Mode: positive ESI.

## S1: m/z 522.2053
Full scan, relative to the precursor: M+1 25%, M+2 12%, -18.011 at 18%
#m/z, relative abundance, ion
85.0285, 1000, C4H5O2+
84.0809, 964, 
145.0499, 771, C6H9O4+
70.0653, 507, 
127.0392, 390, C6H7O3+
163.0606, 385, C6H11O5+
69.0337, 264, C4H5O+
97.0286, 246, C5H5O2+
325.1136, 204, C12H21O10+ (C6H15NO6 lost)
130.0867, 168, 
118.0865, 166, 
84.0445, 158, 
81.0337, 149, C5H5O+
479.2544, 135, 
56.0497, 124, 
82.0652, 104, 
110.0716, 102, 
61.0286, 102, C2H5O2+
116.0707, 101, 
67.0544, 99, C5H7+
91.0543, 98, C7H7+
91.0389, 88, C3H7O3+
101.0599, 84, C5H9O2+
68.0496, 82, 
522.1994, 74, precursor
72.0809, 72, 
80.0496, 70, 
86.0966, 63, 
99.0442, 63, C5H7O2+
106.0652, 61, 
100.0757, 57, 
96.0448, 56, 
79.0544, 55, C6H7+
461.2420, 53, 
83.0492, 48, C5H7O+
130.0657, 47, 
Result: Ion formula probably C18H36NO16+. (p = 0.68). RT 15.3 min. Energy setting: 53.

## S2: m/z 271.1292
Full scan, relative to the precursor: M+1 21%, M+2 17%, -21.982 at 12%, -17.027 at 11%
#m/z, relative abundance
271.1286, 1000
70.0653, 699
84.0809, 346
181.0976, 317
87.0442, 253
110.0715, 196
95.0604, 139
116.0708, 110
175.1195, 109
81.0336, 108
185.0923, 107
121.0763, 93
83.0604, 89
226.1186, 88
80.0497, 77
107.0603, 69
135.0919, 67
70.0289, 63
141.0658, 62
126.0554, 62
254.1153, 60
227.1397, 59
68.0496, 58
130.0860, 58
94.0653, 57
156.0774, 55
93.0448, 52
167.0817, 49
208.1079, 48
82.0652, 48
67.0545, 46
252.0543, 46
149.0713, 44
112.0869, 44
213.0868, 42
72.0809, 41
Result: Candidate ion formulas, none certain: C12H19N2O5+ (82% of fragment height). Top candidate: [M+H]+ of C12H18N2O5. Under C12H19N2O5+: main product ions: 227.1397 C11H19N2O3+, 213.0868 C9H13N2O4+, 185.0923 C8H13N2O3+, 181.0976 C9H13N2O2+, 167.0817 C8H11N2O2+, 149.0713 C8H9N2O+, 141.0658 C6H9N2O2+, 135.0919 C8H11N2+, 130.0860 C6H12NO2+, 126.0554 C6H8NO2+, 121.0763 C7H9N2+, 116.0708 C5H10NO2+, 107.0603 C6H7N2+, 95.0604 C5H7N2+, 94.0653 C6H8N+, 93.0448 C5H5N2+, 87.0442 C4H7O2+, 84.0809 C5H10N+, 83.0604 C4H7N2+, 82.0652 C5H8N+, 81.0336 C5H5O+, 80.0497 C5H6N+, 72.0809 C4H10N+, 70.0653 C4H8N+, 70.0289 C3H4NO+, 68.0496 C4H6N+, 67.0545 C5H7+. RT 15.4 min. Energy setting: 53.

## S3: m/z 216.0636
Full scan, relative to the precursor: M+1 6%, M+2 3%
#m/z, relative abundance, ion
62.0603, 1000, C2H8NO+ (C3H7O5P lost)
98.9843, 513, H4O4P+ (C5H11NO2 lost)
84.0809, 392, C5H10N+ (H5O6P lost)
70.0653, 270, C4H8N+ (CH7O6P lost)
198.0534, 259, C5H13NO5P+ (H2O lost)
216.0656, 258, precursor
128.0708, 211, 
173.0216, 185, C3H10O6P+ (C2H5N lost)
84.0446, 149, C4H6NO+ (CH9O5P lost)
72.0808, 77, C4H10N+ (CH5O6P lost)
173.0814, 77, 
155.0704, 70, 
111.0440, 65, 
56.0496, 62, C3H6N+ (C2H9O6P lost)
130.0865, 61, 
86.0600, 54, C4H8NO+ (CH7O5P lost)
67.0543, 52, C5H7+ (H8NO6P lost)
58.0653, 52, C3H8N+ (C2H7O6P lost)
70.0288, 48, C3H4NO+ (C2H11O5P lost)
112.0759, 44, 
198.1492, 44, 
71.0493, 43, C4H7O+ (CH8NO5P lost)
198.1128, 43, 
180.0656, 43, 
92.0459, 41, 
74.0235, 40, C2H4NO2+ (C3H11O4P lost)
82.0650, 40, C5H8N+ (H7O6P lost)
92.0403, 40, 
198.0743, 39, 
80.0497, 39, 
81.0335, 38, 
124.0630, 37, 
68.0495, 36, 
83.0489, 35, 
95.0608, 35, 
169.0617, 34, 
Result: [M+H]+ of C5H14NO6P, probably glycerol-3-phosphoethanolamine, NCCOP(=O)(O)OCC(O)CO. (p = 0.85). RT 15.4 min. Energy setting: 53.
Candidates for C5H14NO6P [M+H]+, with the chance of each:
glycerol-3-phosphoethanolamine, NCCOP(=O)(O)OCC(O)CO: 0.85
not listed: 0.15

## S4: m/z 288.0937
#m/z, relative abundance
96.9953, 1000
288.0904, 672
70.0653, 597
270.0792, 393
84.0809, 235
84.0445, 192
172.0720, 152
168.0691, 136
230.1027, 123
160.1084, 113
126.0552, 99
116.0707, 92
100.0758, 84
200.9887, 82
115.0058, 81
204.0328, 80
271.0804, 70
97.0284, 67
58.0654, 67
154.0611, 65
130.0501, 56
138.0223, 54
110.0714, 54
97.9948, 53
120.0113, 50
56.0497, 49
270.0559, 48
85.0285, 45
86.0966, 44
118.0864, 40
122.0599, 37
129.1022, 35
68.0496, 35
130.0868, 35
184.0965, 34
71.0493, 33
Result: By mass alone: 172.0720 C6H10N3O3+, 154.0611 C6H8N3O2+, 130.0501 C5H8NO3+, 116.0707 C5H10NO2+, 110.0714 C5H8N3+, 100.0758 C5H10NO+, 97.0284 C5H5O2+, 84.0809 C5H10N+, 84.0445 C4H6NO+, 70.0653 C4H8N+, 58.0654 C3H8N+. Commonly read as 84.0809 (lysine or pipecolate immonium), 84.0445 (glutamate or glutamine fragment), 70.0653 (proline immonium), though other structures fit. The spectrum may be mixed. RT 15.4 min. Energy setting: 53.

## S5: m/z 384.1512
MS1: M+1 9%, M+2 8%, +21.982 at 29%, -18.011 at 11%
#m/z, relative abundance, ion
84.0809, 1000, C5H10N+
204.0872, 831, C8H14NO5+ (C6H12O6 lost)
126.0551, 731, C6H8NO2+
84.0445, 475, C4H6NO+
70.0653, 415, C4H8N+
186.0766, 408, C8H12NO4+ (C6H14O7 lost)
144.0657, 380, C6H10NO3+
138.0553, 314, C7H8NO2+
203.0531, 273, 
130.0865, 261, C6H12NO2+
118.0864, 226, C5H12NO2+
96.0445, 212, C5H6NO+
60.0446, 135, C2H6NO+
67.0545, 116, C5H7+
97.0285, 115, C5H5O2+
56.0497, 112, C3H6N+
68.0497, 101, C4H6N+
69.0337, 97, C4H5O+
98.0602, 96, C5H8NO+
110.0715, 92, 
168.0658, 89, C8H10NO3+
80.0496, 88, C5H6N+
116.0708, 86, C5H10NO2+
101.0600, 83, C5H9O2+
82.0653, 82, C5H8N+
127.0391, 80, C6H7O3+
95.0605, 74, 
81.0336, 71, C5H5O+
83.0604, 67, 
72.0810, 55, C4H10N+
205.0905, 54, 
86.0965, 52, C5H12N+
91.0542, 51, C7H7+
256.1187, 51, C12H18NO5+ (C2H8O6 lost)
108.0445, 50, C6H6NO+
254.1021, 48, C12H16NO5+ (C2H10O6 lost)
Result: Tentatively Gal.beta.1-4GlcNAc, CC(=O)NC1C(O)OC(CO)C(OC2OC(CO)C(O)C(O)C2O)C1O or a related isomer (C14H25NO11, [M+H]+). (p = 0.67). RT 15.4 min. Energy setting: 53.

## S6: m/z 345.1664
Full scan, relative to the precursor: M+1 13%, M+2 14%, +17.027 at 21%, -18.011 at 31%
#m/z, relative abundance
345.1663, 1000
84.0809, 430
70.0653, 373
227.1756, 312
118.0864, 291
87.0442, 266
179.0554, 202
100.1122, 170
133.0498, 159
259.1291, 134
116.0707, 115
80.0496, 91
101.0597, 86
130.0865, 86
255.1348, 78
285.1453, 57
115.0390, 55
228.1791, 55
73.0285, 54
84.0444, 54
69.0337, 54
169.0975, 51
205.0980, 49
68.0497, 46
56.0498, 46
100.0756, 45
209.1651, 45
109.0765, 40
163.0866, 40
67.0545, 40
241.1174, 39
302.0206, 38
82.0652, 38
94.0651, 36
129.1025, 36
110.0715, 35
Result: Candidate ion formulas, none certain: C15H25N2O7+ (97% of fragment height). Top candidate: [M+H]+ of C15H24N2O7. Under C15H25N2O7+: assigned ions: 285.1453 C13H21N2O5+, 259.1291 C11H19N2O5+, 255.1348 C12H19N2O4+, 227.1756 C12H23N2O2+, 209.1651 C12H21N2O+, 179.0554 C6H11O6+, 169.0975 C8H13N2O2+, 163.0866 C9H11N2O+, 133.0498 C5H9O4+, 130.0865 C6H12NO2+, 129.1025 C6H13N2O+, 118.0864 C5H12NO2+, 116.0707 C5H10NO2+, 115.0390 C5H7O3+, 109.0765 C6H9N2+, 101.0597 C5H9O2+, 100.1122 C6H14N+, 100.0756 C5H10NO+, 94.0651 C6H8N+, 87.0442 C4H7O2+, 84.0809 C5H10N+, 84.0444 C4H6NO+, 82.0652 C5H8N+, 80.0496 C5H6N+, 73.0285 C3H5O2+, 70.0653 C4H8N+, 69.0337 C4H5O+, 68.0497 C4H6N+, 67.0545 C5H7+, 56.0498 C3H6N+. Losses from the precursor: C2H4O2 to 285.1453. RT 15.4 min. Energy setting: 53.

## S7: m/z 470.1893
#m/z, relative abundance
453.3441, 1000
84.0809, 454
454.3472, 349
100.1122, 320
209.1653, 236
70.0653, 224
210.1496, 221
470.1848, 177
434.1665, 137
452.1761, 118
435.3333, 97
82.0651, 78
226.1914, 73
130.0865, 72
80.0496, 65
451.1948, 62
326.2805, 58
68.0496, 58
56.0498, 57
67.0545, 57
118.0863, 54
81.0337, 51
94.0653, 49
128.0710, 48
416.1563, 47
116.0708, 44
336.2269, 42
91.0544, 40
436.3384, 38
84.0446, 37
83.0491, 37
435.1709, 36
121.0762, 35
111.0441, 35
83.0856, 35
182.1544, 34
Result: By mass alone: 130.0865 C6H12NO2+, 118.0863 C5H12NO2+, 100.1122 C6H14N+, 84.0809 C5H10N+, 82.0651 C5H8N+, 81.0337 C5H5O+, 80.0496 C5H6N+, 70.0653 C4H8N+, 68.0496 C4H6N+, 67.0545 C5H7+, 56.0498 C3H6N+. Commonly read as 84.0809 (lysine or pipecolate immonium), 70.0653 (proline immonium), though other structures fit. The spectrum may be mixed. RT 15.4 min. Energy setting: 53.

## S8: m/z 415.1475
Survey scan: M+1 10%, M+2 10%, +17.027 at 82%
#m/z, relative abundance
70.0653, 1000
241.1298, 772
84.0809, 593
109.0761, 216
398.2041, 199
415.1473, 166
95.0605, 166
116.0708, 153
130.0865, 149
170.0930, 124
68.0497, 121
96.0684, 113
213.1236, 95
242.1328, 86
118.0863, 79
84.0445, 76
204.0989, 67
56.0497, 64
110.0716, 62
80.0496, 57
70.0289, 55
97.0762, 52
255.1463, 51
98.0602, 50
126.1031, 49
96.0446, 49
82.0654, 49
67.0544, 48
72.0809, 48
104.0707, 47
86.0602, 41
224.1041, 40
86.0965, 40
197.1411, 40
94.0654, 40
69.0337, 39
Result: Candidate ion formulas, none certain: C17H27N4O4S2+ (95% of fragment height). By mass alone: 170.0930 C7H12N3O2+, 130.0865 C6H12NO2+, 118.0863 C5H12NO2+, 116.0708 C5H10NO2+, 110.0716 C5H8N3+, 109.0761 C6H9N2+, 98.0602 C5H8NO+, 97.0762 C5H9N2+, 95.0605 C5H7N2+, 84.0809 C5H10N+, 84.0445 C4H6NO+, 80.0496 C5H6N+, 70.0653 C4H8N+, 70.0289 C3H4NO+, 68.0497 C4H6N+, 56.0497 C3H6N+. Commonly read as 84.0809 (lysine or pipecolate immonium), 70.0653 (proline immonium), though other structures fit. RT 15.4 min. Energy setting: 53.

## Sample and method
Organism listed for the study: Mus musculus
Acquired on: Thermo Q Exactive Orbitrap
Study design: Germ-free NOD mice were colonized with stool microbiota from human trial participants who did or did not respond to short-chain fatty acid biotherapy. Stool metabolomes of the pups were compared between mice receiving responder and non-responder microbiota.
Sample: material: Feces; chromatography: HILIC; Merck SeQuant ZIC-pHILIC (150 x 2.1mm,5um)
Title: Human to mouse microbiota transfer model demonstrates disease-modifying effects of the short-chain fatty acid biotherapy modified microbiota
